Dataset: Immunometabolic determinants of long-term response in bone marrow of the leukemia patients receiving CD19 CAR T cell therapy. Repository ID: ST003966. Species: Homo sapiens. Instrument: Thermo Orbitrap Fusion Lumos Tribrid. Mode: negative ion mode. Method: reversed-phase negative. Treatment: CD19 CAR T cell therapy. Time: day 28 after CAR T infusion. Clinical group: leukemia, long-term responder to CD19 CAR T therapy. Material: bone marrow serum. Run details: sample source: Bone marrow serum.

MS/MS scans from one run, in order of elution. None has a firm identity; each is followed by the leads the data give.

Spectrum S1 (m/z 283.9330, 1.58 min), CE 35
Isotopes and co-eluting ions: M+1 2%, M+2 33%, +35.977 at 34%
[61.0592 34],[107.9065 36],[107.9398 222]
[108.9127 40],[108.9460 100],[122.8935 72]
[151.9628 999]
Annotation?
Likely inorganic or metal-containing ion.

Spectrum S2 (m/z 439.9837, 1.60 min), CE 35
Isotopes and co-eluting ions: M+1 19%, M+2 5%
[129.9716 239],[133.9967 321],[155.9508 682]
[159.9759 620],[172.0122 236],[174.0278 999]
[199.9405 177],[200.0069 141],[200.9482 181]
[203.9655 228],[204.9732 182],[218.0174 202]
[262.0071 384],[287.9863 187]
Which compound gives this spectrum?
Likely iron adduct ion: FeC11H16N2O11S-.

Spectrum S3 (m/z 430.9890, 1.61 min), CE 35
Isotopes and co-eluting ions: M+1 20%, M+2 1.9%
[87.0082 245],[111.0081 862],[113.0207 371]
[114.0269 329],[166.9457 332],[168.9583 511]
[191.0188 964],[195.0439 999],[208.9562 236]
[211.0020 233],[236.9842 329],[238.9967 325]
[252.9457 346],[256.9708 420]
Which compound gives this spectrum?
Not annotated.

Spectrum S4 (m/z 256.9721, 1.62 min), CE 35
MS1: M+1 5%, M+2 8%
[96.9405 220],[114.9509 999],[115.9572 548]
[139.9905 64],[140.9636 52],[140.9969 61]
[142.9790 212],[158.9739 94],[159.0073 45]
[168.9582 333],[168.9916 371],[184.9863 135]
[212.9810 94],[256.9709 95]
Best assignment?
Likely inorganic or metal-containing ion.

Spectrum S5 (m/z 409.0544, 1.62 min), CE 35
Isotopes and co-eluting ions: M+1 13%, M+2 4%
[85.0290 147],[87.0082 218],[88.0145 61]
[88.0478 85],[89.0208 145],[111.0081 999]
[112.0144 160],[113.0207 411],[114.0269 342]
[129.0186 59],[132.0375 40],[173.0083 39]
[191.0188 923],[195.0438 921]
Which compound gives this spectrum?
Unknown.

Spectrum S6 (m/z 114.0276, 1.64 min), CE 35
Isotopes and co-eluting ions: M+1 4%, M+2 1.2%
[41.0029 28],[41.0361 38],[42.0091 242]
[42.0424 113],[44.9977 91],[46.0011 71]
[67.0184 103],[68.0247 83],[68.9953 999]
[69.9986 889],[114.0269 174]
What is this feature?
No confident match or formula.

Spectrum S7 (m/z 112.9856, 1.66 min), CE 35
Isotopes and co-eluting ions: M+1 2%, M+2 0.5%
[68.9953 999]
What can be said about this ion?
The ion is C2F3O2-. Possibly formed in the source.
Fragment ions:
68.9953 CF3- (CO2 lost)

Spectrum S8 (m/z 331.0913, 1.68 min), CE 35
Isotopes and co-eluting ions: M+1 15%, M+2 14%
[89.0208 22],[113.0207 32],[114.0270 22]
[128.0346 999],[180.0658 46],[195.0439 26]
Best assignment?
Ranked ion formulas (unconfirmed): C14H14F3N2O4-, score 0.88. Top candidate: [M-H]- of C14H15F3N2O4. If C14H14F3N2O4-: peaks explained: 180.0658 C9H10NO3-, 128.0346 C5H6NO3-.

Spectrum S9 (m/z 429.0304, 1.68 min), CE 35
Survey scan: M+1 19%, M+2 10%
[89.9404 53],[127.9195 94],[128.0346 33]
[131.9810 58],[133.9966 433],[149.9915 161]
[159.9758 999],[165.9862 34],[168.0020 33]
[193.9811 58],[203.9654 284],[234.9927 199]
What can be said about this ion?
Likely inorganic or metal-containing ion.

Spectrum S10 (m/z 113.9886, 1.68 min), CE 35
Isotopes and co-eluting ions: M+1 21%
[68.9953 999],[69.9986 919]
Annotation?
Likely Trifluoroacetic acid, O=C(O)C(F)(F)F (C2HF3O2, [M-H]-). The selected precursor is its M+1 isotope peak.

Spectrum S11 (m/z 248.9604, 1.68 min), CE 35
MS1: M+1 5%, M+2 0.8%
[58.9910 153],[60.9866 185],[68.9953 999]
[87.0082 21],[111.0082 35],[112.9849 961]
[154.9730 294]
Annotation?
Tentative composition C4F6NaO4-. This ion alone may not settle the call.
Fragment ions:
154.9730 C2F4NaO2- (C2F2O2 lost)
112.9849 C2F3O2-
68.9953 CF3-

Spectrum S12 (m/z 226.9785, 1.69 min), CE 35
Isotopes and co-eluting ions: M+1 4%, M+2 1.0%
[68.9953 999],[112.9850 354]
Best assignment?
Tentative composition C4HF6O4-.
Fragment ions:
112.9850 C2F3O2-
68.9953 CF3-

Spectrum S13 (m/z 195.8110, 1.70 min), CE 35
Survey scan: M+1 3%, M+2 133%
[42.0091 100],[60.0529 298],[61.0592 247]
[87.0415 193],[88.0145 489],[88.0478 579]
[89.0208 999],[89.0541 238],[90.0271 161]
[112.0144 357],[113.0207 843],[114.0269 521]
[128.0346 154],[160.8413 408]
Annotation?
Unknown.

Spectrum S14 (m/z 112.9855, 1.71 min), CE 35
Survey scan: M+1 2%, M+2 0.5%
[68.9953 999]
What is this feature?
Likely Trifluoroacetic acid, O=C(O)C(F)(F)F (C2HF3O2, [M-H]-). A better scan would help confirm this.
Fragment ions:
68.9953 CF3- (CO2 lost)
Possible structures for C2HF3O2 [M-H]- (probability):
Trifluoroacetic acid, O=C(O)C(F)(F)F (72%)
other (28%)

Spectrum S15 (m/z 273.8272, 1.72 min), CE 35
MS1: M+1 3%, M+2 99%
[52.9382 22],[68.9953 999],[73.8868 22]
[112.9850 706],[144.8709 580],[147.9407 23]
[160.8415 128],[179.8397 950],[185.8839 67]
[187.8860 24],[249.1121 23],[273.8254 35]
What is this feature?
Likely inorganic or metal-containing ion.

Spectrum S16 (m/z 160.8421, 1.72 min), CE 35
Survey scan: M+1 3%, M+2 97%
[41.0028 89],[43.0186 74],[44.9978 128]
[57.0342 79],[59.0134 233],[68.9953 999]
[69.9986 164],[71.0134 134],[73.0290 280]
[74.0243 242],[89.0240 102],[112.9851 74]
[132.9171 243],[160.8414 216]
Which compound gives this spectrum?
Unassigned.

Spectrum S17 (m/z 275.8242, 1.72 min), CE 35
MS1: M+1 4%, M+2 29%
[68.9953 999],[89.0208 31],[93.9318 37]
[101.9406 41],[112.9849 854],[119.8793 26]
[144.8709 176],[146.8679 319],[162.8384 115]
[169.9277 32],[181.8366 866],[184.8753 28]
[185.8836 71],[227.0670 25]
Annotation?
Likely inorganic or metal-containing ion.

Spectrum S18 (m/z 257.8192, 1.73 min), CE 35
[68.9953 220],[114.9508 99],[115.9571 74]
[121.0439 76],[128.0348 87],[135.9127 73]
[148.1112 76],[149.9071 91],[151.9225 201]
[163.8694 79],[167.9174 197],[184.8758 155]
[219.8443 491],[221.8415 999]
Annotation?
Likely inorganic or metal-containing ion.

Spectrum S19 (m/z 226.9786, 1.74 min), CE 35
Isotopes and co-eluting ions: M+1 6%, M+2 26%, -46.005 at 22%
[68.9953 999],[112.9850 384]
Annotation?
Tentative composition C4HF6O4-.
Fragment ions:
112.9850 C2F3O2-
68.9953 CF3-

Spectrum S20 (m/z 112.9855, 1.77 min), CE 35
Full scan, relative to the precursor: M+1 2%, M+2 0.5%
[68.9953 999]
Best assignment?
Likely Trifluoroacetic acid, O=C(O)C(F)(F)F (C2HF3O2, [M-H]-). Likely class: Carboxylic acids and derivatives. A better scan would help confirm this.
Fragment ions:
68.9953 CF3- (CO2 lost)
Possible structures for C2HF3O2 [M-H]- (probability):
Trifluoroacetic acid, O=C(O)C(F)(F)F (78%)
other (22%)

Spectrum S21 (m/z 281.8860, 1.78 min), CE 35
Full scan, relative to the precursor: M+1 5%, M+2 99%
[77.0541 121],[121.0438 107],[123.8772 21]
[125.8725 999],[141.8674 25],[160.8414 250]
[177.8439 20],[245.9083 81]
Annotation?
Likely inorganic or metal-containing ion.

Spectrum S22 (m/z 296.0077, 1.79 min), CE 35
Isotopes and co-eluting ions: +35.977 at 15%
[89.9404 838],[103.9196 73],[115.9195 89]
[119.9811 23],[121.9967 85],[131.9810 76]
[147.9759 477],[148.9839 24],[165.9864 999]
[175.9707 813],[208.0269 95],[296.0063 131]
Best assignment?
Likely inorganic or metal-containing ion.

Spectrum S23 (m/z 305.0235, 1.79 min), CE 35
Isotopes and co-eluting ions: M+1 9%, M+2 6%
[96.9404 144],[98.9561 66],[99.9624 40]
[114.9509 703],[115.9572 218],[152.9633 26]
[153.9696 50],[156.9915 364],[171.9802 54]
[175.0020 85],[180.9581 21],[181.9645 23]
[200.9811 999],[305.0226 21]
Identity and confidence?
Likely inorganic or metal-containing ion.

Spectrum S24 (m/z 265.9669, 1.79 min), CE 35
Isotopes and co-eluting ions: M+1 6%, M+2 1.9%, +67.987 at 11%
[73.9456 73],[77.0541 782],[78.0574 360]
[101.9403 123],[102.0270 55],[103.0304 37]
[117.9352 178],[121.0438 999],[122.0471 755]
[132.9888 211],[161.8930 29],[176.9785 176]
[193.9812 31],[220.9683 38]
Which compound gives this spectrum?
Likely inorganic or metal-containing ion.

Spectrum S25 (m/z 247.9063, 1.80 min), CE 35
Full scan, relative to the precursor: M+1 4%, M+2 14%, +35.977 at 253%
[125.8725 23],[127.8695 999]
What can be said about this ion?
Likely inorganic or metal-containing ion. A better scan would help confirm this.

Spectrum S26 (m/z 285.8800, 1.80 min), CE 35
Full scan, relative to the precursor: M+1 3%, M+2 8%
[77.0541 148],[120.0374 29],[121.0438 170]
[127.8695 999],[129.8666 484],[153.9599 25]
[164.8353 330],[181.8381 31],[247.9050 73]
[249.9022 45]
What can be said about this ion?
Likely inorganic or metal-containing ion.

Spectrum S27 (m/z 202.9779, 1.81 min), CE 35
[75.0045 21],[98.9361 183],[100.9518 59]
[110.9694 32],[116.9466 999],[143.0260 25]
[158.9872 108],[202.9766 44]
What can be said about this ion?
Likely inorganic or metal-containing ion.

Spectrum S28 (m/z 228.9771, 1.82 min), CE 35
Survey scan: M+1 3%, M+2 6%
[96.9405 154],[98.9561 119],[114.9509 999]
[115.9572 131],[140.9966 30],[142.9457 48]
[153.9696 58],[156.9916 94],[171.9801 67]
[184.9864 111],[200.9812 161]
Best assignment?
Likely inorganic or metal-containing ion.

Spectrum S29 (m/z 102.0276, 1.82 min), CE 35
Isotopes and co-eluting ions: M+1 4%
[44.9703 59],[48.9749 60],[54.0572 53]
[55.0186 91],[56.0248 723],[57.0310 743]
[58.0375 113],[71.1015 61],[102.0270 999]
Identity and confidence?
Mass differences fit CO2 to 58.0375.
